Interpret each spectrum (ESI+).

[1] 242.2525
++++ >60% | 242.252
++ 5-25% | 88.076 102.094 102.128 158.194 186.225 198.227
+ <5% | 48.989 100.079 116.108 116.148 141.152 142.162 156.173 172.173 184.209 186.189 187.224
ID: Mass differences fit C4H8 to 186.189. tR 7.5 min.

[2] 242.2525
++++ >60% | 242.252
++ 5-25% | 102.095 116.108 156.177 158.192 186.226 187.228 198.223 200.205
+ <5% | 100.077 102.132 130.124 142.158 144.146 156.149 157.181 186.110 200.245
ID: Mass differences fit C3H6 to 200.205. tR 7.5 min.

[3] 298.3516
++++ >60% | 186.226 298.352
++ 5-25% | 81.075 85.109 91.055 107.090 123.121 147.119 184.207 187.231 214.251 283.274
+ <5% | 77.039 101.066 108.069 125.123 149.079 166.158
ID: No annotation. tR 7.6 min.

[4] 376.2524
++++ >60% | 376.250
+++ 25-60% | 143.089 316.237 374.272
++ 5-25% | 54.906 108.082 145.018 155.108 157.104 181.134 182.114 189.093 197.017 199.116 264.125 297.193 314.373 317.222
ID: Ion formula probably C22H34NO4+. A better scan would help confirm this. tR 7.6 min.

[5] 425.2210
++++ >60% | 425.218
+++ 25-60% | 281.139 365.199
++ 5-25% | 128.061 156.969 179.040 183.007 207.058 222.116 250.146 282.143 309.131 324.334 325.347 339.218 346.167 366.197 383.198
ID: Mass differences fit C2H4O2 to 365.199, C3H2O3 to 339.218. tR 7.7 min.

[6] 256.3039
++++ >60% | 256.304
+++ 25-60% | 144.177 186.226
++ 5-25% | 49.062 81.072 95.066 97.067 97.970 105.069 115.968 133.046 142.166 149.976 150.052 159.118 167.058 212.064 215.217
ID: No confident match or formula. tR 7.7 min.

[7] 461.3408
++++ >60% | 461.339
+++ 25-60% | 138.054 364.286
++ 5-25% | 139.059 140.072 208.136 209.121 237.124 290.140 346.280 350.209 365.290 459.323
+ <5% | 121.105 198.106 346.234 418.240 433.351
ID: Tentative formulas, best first: C24H49N2O4S+ (score 0.17, explains 85%). tR 7.8 min.

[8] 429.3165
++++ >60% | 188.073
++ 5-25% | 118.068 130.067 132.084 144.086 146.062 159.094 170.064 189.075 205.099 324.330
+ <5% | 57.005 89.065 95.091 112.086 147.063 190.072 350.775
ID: Composition C26H41N2O3+; not identified further. A better scan would help confirm this. Much of the strong signal is not assigned to this ion. tR 7.9 min.

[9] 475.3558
++++ >60% | 475.355 [C28H47N2O4+ (precursor)]
+++ 25-60% | 138.054 [C7H8NO2+] 378.301 [C23H40NO3+ (loss of C5H7NO)]
++ 5-25% | 139.052 225.072 227.071 [C14H11O3+] 379.303 380.312 [C23H42NO3+ (loss of C5H5NO)]
+ <5% | 112.006 133.096 [C5H13N2O2+] 140.126 165.088 [C5H13N2O4+] 236.130 [C13H18NO3+] 242.292 257.233 415.285 [C26H39O4+ (loss of C2H8N2)] 457.331 473.314
ID: Ion formula probably C28H47N2O4+. This ion alone may not settle the call. tR 8.0 min.

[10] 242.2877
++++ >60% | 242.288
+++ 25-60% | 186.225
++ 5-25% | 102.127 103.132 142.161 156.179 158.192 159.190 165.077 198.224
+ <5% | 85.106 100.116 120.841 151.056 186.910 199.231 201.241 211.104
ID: Mass differences fit C4H8 to 186.225. Low-mass fragments fit 158.192 C10H24N+. tR 8.0 min.

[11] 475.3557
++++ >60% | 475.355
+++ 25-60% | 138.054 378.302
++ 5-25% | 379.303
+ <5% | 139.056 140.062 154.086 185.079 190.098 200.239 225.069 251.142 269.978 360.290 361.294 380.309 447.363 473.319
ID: Tentative formulas, best first: C25H51N2O4S+ (score 0.12, explains 91%). tR 8.1 min.

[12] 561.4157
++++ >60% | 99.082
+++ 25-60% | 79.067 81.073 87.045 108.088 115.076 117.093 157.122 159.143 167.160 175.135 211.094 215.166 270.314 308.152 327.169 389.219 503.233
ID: Low-mass fragments fit 99.082 C6H11O+, 87.045 C4H7O2+. tR 8.1 min.

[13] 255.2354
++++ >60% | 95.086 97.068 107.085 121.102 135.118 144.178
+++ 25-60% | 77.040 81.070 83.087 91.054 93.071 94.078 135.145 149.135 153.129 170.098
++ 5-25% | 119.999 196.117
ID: Low-mass fragments fit 95.086 C7H11+, 83.087 C6H11+. tR 8.1 min.

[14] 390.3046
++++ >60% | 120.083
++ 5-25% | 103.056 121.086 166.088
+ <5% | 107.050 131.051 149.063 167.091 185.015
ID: Composition C24H40NO3+; not identified further. A better scan would help confirm this. Much of the strong signal is not assigned to this ion. tR 8.1 min.

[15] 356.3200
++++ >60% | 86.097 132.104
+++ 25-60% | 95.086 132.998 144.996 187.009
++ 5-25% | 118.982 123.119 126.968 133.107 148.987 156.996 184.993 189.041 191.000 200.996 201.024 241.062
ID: Composition C21H42NO3+; not identified further. A better scan would help confirm this. Much of the strong signal is not assigned to this ion. tR 8.1 min.

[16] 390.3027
++++ >60% | 120.082 [C8H10N+]
+++ 25-60% | 166.087 [C9H12NO2+]
++ 5-25% | 103.058 104.053 121.087 131.052 133.033 149.022 [C8H5O3+] 150.061 200.241 340.286 [C20H38NO3+ (loss of C4H2)]
+ <5% | 121.063 [C8H9O+] 123.137 141.002 148.933 167.095 341.296 347.887
ID: Likely Phe-C15:0, CCCCCCCCCCCCCCC(=O)NC(Cc1ccccc1)C(=O)O or a close isomer (C24H39NO3, [M+H]+). tR 8.2 min.
Chance of each structure for C24H39NO3 [M+H]+: Phe-C15:0, CCCCCCCCCCCCCCC(=O)NC(Cc1ccccc1)C(=O)O: 0.21; none of these: 0.79

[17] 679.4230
++++ >60% | 679.423 [C39H60NaO8+ (precursor)]
+ <5% | 143.089 159.120 200.238 201.253 268.129 301.176 323.196 [C20H28NaO2+] 324.202 335.153 [C18H23O6+] 364.939 379.258 [C24H36NaO2+] 416.158 444.338 528.316 599.409 [C38H56NaO4+ (loss of CH4O4)] 619.382 677.407
ID: Ion C39H60NaO8+, likely [M+Na]+ of C39H60O8; structure open. This ion alone may not settle the call. tR 8.3 min.

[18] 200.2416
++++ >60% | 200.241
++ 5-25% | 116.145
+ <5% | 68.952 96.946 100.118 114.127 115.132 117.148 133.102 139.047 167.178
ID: Unknown. tR 8.3 min.

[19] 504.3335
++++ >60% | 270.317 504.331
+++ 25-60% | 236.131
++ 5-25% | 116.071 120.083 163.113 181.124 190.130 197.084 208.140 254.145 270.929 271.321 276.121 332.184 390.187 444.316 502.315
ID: Mass differences fit C2H4O2 to 444.316. Low-mass fragments fit 116.071 C5H10NO2+. tR 8.4 min.

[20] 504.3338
++++ >60% | 504.334 [C27H47NNaO6+ (precursor)]
+++ 25-60% | 270.317 [C18H40N+] 444.310
++ 5-25% | 163.117 190.122 208.136 216.104 [C13H14NO2+] 218.119 [C13H16NO2+] 236.129 [C13H18NO3+] 249.111 254.139 255.142 271.323 332.184 [C17H27NNaO4+] 333.188 392.207 [C19H31NNaO6+] 393.204 445.312
ID: Ion C27H47NNaO6+, likely [M+Na]+ of C27H47NO6; structure open. A better scan would help confirm this. tR 8.5 min.

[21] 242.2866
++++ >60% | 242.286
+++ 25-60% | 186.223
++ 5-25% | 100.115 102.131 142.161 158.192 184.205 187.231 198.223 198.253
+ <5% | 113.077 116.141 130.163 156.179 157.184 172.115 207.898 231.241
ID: Composition C16H36N+; not identified further. A better scan would help confirm this. tR 8.6 min.

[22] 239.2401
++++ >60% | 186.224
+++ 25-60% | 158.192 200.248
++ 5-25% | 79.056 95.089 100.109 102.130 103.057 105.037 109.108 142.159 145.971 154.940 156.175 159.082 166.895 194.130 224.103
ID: Unassigned. tR 8.6 min.

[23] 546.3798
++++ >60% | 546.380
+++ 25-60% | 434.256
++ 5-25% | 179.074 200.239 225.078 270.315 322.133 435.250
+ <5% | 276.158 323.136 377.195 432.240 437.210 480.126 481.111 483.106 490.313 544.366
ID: Tentative formulas, best first: C32H52NO6+ (score 0.24, explains 69%). tR 8.7 min.

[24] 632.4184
++++ >60% | 632.417 [C34H59NNaO8+ (precursor)]
+++ 25-60% | 572.396
++ 5-25% | 244.136 [C15H18NO2+] 251.094 308.152 [C16H22NO5+] 348.143 [C16H23NNaO6+] 460.269 [C24H39NNaO6+] 461.275 520.297 573.401 630.403
+ <5% | 216.139 [C14H18NO+] 245.135 262.149 280.158 309.156 [C13H25O8+] 408.164 [C18H27NNaO8+] 521.288
ID: Ion formula probably C34H59NNaO8+. A better scan would help confirm this. tR 8.7 min.

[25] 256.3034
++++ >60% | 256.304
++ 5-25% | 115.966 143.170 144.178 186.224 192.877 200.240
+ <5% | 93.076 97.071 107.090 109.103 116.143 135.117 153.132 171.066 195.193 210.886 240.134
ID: Mass differences fit C4H8 to 200.240. tR 8.8 min.

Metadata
Source given for the study: environmental samples
Instrument: maXis
Preparation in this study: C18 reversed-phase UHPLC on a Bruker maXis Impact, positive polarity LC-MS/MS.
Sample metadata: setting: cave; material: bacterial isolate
Project: Cave Bacteria Metabolic Profiling
